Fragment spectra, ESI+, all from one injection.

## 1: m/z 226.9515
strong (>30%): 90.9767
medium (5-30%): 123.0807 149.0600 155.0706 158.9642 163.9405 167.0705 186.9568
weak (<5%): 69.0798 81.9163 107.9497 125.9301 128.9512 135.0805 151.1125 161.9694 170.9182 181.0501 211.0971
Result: Reads as inorganic or metal-containing ion. Estimated probability 0.80. RT = 9.9 min

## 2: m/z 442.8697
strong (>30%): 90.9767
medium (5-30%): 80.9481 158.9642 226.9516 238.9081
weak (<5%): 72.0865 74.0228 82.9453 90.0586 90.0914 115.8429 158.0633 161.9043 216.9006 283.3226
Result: Reads as inorganic or metal-containing ion. Estimated probability 0.80. RT = 8.3 min

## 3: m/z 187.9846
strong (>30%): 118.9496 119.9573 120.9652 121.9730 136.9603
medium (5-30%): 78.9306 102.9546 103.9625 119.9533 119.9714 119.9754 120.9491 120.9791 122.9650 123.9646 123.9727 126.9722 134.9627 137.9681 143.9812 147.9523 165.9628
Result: Reads as inorganic or metal-containing ion. Estimated probability 0.80. RT = 8.4 min

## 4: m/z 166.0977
strong (>30%): 124.0872 [C6H10N3+ (C2H2O lost)]
medium (5-30%): 125.0712 [C6H9N2O+ (C2H3N lost)] 125.0824 125.0902 166.0977 [C8H12N3O+ precursor]
Result: Likely formula C8H11N3O ([M+H]+, ion C8H12N3O+). Estimated probability 0.90. RT = 8.2 min.
Ranked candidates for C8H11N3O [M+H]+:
- N-(2,5-dimethylpyrimidin-4-yl)acetamide, CC(=O)Nc1nc(C)ncc1C (in silico) 9%
- CC(=O)Nc1cnc(C)nc1C (in silico) 4%
- CC(=O)Nc1nc(C)cnc1C (in silico) 4%
- not listed 83%

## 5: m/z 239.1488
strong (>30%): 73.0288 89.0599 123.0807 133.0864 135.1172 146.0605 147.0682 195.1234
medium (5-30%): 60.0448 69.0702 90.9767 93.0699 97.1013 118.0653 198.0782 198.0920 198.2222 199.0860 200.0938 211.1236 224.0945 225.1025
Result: Tentatively pentaethylene glycol, OCCOCCOCCOCCOCCO (C10H22O6, [M+H]+). RT = 8.2 min

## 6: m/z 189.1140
strong (>30%): 107.0605 [C6H7N2+ (C4H6N2 lost)] 148.0873 [C8H10N3+ (C2H3N lost)] 149.0824 [C7H9N4+ (C3H4 lost)] 173.0825 [C9H9N4+ (CH4 lost)] 189.1139 [C10H13N4+ precursor]
medium (5-30%): 56.0500 [C3H6N+] 66.0342 [C4H4N+] 67.0295 [C3H3N2+] 80.0497 [C5H6N+] 81.0449 [C4H5N2+] 95.0604 [C5H7N2+ (C5H6N2 lost)] 108.0556 [C5H6N3+ (C5H7N lost)] 110.0715 [C5H8N3+ (C5H5N lost)] 122.0713 [C6H8N3+ (C4H5N lost)] 124.0873 [C6H10N3+ (C4H3N lost)] 132.0558 [C7H6N3+ (C3H7N lost)] 136.0870 [C7H10N3+ (C3H3N lost)] 147.0669 [C7H7N4+ (C3H6 lost)] 148.9962 150.0901 161.0818 [C8H9N4+ (C2H4 lost)] 163.0980 [C8H11N4+ (C2H2 lost)]
Result: Best ion formula, uncertain: C10H13N4+. Estimated probability 0.69. RT = 7.2 min

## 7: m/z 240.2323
strong (>30%): 69.0703 [C5H9+] 90.9767 97.1013 [C7H13+] 111.1171 [C8H15+] 198.2222 [C13H28N+ (C2H2O lost)] 240.2323 [C15H30NO+ precursor]
medium (5-30%): 55.0547 [C4H7+] 57.0704 [C4H9+] 60.0449 [C2H6NO+] 60.0813 [C3H10N+] 73.0287 83.0857 [C6H11+] 89.0598 125.1329 [C9H17+] 137.0601 147.0681 148.0714 159.9695 181.0495 181.1957 [C13H25+ (C2H5NO lost)] 195.1232 199.2260
Result: The ion is C15H30NO+. Estimated probability 1.00. RT = 8.3 min

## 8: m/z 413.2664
strong (>30%): 119.0858 [C9H11+]
medium (5-30%): 51.0154 83.9793 84.0141 91.8910 197.0502 266.1392 277.0743 303.1242 312.9737 396.6517
Result: [M+Na]+ of C24H38O4; a weak lead is 7alpha-hydroxy-3-oxo-5beta-cholan-24-oate, CC(CCC(=O)O)C1CCC2C3C(O)CC4CC(=O)CCC4(C)C3CCC12C or something close to it. A better scan would help confirm this. Estimated probability 0.53. RT = 7.5 min.
Ranked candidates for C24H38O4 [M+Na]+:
- 7alpha-hydroxy-3-oxo-5beta-cholan-24-oate, CC(CCC(=O)O)C1CCC2C3C(O)CC4CC(=O)CCC4(C)C3CCC12C 19%
- CC(CCC(=O)O)C1CCC2C3CC(=O)C4CC(O)CCC4(C)C3CCC12C 12%
- Apocholic acid, CC(CCC(=O)O)C1CCC2=C3CCC4CC(O)CCC4(C)C3CC(O)C21C 10%
- 3beta-Hydroxy-11-oxo-5beta-cholan-24-oic Acid, CC(CCC(=O)O)C1CCC2C3CCC4CC(O)CCC4(C)C3C(=O)CC12C 5%
- not listed 54%

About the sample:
Sample origin: Homo sapiens
MS platform: Q Exactive
Study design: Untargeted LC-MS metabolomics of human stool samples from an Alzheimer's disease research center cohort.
Sample: material: stool
Data set: U19 Stanford ADRC Samples
